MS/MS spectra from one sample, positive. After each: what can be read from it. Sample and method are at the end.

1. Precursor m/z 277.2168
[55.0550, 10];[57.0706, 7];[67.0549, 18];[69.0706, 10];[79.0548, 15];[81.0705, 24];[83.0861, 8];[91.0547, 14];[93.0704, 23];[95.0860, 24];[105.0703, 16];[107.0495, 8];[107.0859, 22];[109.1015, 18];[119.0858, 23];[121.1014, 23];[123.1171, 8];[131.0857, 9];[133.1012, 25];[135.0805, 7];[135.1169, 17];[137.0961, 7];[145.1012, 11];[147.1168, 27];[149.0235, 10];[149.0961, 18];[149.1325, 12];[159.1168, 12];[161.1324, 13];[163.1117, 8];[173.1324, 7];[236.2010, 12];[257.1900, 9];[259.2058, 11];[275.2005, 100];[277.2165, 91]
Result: Fragment formulas: 147.1168 C11H15+, 133.1012 C10H13+, 95.0860 C7H11+, 81.0705 C6H9+. Ion formula C18H29O2+; adduct and structure open. (p = 1.00). Elutes at 11.0 min.

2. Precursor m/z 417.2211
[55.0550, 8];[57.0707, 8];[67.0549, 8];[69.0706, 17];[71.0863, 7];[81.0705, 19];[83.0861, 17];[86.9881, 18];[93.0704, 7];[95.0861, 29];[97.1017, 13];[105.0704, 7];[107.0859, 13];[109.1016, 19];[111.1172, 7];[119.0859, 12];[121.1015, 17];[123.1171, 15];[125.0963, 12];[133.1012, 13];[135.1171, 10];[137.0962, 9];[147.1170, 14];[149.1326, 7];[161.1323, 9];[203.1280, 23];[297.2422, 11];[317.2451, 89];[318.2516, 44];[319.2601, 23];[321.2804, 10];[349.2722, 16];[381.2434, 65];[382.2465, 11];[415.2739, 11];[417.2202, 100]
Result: Neutral losses: HCl to 381.2434. Small ions: 109.1016 C8H13+, 95.0861 C7H11+, 81.0705 C6H9+. Elutes at 11.1 min.

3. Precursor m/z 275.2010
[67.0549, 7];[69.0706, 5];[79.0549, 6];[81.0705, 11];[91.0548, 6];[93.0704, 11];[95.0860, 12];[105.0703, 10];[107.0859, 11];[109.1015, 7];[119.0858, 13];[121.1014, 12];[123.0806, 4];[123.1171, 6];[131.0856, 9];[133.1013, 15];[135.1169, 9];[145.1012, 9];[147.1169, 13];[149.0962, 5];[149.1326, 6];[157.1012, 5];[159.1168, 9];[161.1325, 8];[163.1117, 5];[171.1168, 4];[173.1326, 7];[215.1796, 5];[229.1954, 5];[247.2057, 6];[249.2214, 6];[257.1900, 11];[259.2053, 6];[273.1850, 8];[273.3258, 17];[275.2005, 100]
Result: Ion formula C18H27O2+; adduct and structure open. (p = 1.00). Elutes at 10.9 min.

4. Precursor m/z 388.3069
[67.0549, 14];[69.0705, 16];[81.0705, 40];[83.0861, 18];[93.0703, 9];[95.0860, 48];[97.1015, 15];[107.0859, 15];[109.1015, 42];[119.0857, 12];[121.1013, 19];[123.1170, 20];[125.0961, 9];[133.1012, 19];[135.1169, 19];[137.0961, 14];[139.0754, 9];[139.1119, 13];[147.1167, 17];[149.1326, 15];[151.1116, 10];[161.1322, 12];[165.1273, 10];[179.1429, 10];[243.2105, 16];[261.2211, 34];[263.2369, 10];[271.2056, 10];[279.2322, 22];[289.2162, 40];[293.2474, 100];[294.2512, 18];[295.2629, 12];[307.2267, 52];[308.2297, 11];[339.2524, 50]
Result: Ion C21H42NO5+, likely [M+NH4]+ of C21H38O5; structure open. This scan alone may not settle the call. (p = 0.91). Elutes at 11.0 min.

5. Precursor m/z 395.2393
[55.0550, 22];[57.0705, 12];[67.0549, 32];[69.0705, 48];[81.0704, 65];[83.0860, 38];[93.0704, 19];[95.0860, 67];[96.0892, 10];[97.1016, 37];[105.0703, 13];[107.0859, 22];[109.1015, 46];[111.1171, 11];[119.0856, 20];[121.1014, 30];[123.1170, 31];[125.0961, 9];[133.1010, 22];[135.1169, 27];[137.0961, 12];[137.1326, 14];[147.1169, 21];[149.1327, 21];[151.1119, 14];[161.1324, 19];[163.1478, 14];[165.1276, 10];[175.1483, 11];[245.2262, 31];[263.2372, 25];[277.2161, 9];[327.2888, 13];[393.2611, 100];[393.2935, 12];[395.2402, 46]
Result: Ion formula probably C20H36NaO6+. This ion alone may not settle the call. (p = 0.52). Elutes at 11.0 min.

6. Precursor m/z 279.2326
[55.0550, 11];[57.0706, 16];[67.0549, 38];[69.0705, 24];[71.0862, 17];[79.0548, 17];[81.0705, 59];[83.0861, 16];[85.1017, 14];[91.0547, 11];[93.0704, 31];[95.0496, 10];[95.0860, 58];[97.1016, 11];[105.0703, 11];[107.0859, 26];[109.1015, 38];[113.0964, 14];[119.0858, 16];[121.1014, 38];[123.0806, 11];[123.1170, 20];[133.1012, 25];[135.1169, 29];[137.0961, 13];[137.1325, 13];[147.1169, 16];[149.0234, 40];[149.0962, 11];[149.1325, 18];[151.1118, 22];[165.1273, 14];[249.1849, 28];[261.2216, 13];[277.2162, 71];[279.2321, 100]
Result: Ion formula C18H31O2+; adduct and structure open. Likely class: Fatty Acyls. This scan alone may not settle the call. (p = 0.94). Elutes at 11.1 min.

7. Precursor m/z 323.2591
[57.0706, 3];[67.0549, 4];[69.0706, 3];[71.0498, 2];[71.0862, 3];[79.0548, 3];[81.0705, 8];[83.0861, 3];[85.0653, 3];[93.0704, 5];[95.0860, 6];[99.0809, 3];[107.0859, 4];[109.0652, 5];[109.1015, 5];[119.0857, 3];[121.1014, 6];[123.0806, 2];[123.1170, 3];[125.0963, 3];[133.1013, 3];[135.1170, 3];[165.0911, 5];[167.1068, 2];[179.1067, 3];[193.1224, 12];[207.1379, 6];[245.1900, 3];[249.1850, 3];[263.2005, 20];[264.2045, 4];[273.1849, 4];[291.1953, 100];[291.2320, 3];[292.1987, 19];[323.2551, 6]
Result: Peaks explained: 263.2005 C17H27O2+, 193.1224 C12H17O2+, 81.0705 C6H9+. Ion formula C20H35O3+; adduct and structure open. Much of the strong signal is not assigned to this ion. Elutes at 10.9 min.

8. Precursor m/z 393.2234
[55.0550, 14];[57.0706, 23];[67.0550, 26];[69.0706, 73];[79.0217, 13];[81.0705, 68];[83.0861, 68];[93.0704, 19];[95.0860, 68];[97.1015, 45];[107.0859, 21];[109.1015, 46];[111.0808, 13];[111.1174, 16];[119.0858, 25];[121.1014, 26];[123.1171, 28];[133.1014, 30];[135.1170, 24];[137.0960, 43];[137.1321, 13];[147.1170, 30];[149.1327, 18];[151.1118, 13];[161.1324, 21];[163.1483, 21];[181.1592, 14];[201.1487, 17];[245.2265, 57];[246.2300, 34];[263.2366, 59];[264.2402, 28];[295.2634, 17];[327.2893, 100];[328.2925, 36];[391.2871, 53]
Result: Small ions: 95.0860 C7H11+, 83.0861 C6H11+, 69.0706 C5H9+. Elutes at 10.9 min.

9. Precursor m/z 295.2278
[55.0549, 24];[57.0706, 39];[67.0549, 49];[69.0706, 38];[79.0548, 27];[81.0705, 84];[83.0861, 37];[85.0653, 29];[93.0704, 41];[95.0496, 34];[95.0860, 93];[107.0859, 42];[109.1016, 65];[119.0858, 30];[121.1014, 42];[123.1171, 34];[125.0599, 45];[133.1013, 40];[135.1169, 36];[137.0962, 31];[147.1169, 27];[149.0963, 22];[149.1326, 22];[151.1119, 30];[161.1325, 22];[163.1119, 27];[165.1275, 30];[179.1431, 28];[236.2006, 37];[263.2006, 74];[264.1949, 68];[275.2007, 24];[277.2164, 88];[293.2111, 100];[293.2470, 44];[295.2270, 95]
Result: Ion formula C18H31O3+; adduct and structure open. (p = 1.00). Elutes at 10.9 min.

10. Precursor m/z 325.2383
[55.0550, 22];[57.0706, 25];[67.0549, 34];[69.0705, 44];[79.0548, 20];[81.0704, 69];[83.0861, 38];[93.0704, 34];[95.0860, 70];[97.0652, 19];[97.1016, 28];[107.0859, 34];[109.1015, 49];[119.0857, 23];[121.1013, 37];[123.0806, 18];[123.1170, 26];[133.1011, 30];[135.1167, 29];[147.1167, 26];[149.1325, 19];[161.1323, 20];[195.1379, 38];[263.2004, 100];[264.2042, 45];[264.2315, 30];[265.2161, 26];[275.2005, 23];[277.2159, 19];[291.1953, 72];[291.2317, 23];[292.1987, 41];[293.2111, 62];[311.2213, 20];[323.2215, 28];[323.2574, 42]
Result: Ion C19H33O4+, likely [M+H]+ of C19H32O4; structure open. (p = 0.85). Elutes at 11.0 min.

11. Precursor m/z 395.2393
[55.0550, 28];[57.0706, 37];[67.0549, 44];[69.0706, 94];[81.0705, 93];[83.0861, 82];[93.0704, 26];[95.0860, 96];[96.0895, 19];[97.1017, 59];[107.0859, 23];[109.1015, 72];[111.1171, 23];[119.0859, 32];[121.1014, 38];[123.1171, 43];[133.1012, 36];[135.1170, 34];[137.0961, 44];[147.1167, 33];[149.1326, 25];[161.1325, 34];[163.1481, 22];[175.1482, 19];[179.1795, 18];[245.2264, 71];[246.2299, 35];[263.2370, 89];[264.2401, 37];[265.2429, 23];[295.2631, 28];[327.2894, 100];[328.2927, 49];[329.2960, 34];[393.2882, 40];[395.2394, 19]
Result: Small ions: 95.0860 C7H11+, 81.0705 C6H9+, 69.0706 C5H9+. Elutes at 11.1 min.

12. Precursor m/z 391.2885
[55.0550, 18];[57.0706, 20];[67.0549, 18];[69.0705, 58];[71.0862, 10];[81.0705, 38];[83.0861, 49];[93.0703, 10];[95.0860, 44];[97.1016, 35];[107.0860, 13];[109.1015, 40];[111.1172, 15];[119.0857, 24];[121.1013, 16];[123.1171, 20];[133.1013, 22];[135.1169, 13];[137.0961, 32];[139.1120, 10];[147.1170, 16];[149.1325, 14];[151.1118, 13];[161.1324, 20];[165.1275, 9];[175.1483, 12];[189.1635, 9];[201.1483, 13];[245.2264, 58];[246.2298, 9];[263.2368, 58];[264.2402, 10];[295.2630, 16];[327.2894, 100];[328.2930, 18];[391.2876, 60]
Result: Tentative formulas, best first: C21H43O4S+ (score 0.37, explains 96%). Small ions: 95.0860 C7H11+, 83.0861 C6H11+, 69.0705 C5H9+. Elutes at 10.9 min.

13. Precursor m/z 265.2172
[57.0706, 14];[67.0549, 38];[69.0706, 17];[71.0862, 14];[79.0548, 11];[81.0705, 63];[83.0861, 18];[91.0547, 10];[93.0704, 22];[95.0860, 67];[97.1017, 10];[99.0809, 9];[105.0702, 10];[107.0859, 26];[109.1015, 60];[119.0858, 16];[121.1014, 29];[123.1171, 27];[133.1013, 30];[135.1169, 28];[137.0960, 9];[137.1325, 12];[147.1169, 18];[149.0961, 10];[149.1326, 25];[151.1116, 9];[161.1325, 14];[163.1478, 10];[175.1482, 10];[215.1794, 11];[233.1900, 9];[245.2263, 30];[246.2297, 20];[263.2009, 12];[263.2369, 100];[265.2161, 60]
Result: Peaks explained: 133.1013 C10H13+, 121.1014 C9H13+, 109.1015 C8H13+, 95.0860 C7H11+, 81.0705 C6H9+, 67.0549 C5H7+. Ion formula C17H29O2+; adduct and structure open. (p = 1.00). Elutes at 11.1 min.

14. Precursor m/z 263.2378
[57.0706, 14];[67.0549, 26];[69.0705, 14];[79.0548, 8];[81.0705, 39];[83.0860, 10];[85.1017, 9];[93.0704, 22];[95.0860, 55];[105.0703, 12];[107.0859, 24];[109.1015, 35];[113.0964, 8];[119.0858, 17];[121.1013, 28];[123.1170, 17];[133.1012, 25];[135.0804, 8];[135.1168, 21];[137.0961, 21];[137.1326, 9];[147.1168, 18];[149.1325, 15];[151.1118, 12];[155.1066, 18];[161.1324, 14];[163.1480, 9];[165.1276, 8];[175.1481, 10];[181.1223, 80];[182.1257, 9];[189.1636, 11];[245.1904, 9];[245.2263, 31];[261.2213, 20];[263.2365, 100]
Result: Fragment formulas: 95.0860 C7H11+, 81.0705 C6H9+. Ion formula C18H31O+; adduct and structure open. (p = 1.00). Elutes at 11.0 min.

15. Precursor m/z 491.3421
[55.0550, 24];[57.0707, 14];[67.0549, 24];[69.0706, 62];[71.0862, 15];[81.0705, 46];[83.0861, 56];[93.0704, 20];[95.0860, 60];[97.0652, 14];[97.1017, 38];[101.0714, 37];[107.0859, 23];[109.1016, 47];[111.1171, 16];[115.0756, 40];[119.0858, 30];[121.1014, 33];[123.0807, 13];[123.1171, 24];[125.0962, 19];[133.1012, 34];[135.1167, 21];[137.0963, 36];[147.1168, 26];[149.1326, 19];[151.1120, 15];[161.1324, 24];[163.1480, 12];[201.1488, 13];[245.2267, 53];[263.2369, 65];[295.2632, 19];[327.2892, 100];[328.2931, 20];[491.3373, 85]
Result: Small ions: 95.0860 C7H11+, 83.0861 C6H11+, 69.0706 C5H9+. Elutes at 11.1 min.

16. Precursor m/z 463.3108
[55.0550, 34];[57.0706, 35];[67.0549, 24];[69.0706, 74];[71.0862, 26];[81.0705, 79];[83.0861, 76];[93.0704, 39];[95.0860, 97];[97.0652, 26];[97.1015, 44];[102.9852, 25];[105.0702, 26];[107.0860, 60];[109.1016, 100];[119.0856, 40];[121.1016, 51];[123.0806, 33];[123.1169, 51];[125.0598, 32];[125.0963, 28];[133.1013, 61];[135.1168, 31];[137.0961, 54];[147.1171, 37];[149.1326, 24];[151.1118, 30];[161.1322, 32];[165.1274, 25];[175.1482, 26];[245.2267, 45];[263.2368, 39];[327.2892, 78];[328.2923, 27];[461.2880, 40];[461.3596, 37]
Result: Tentative formulas, best first: C24H47O6S+ (score 0.18, explains 92%). Small ions: 109.1016 C8H13+, 95.0860 C7H11+, 81.0705 C6H9+. Elutes at 11.0 min.

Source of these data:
Listed for the study as a whole: Synechococcus, environmental samples
Instrument: Q Exactive HF-X
Preparation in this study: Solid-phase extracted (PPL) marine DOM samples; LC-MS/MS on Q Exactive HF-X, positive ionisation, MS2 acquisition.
Method: positive mode, MS2, Q Exactive HF-X
Dataset: DOM Interlab-LCMS 2021 - lab 18
